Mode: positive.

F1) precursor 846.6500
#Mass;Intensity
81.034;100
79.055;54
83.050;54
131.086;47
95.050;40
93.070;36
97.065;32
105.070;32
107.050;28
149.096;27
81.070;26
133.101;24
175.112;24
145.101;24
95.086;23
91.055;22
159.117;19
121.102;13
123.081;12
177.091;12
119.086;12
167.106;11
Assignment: Small ions: 159.117 C12H15+, 145.101 C11H13+, 131.086 C10H11+, 123.081 C8H11O+, 121.102 C9H13+, 119.086 C9H11+, 107.050 C7H7O+, 105.070 C8H9+, 97.065 C6H9O+, 95.086 C7H11+, 95.050 C6H7O+, 93.070 C7H9+, 91.055 C7H7+, 83.050 C5H7O+, 81.070 C6H9+, 81.034 C5H5O+, 79.055 C6H7+. No confident formula. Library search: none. RT 4.4 min.

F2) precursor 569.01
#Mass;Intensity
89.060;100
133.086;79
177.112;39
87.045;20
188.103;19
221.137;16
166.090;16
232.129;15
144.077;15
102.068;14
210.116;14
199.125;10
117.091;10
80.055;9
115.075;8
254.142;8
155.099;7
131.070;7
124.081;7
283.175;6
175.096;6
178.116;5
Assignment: Small ions: 117.091 C6H13O2+, 89.060 C4H9O2+, 87.045 C4H7O2+. No confident formula. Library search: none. RT 4.3 min.

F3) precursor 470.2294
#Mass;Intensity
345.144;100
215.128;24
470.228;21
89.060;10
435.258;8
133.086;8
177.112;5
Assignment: Small ions: 89.060 C4H9O2+. No confident formula. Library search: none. RT 4.4 min.

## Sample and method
Organism: Homo sapiens
MS platform: Q Exactive
Method: Q Exactive
Material: feces
Data set: AMG SeedGrant
Tags: fecal, American gut, uk gut
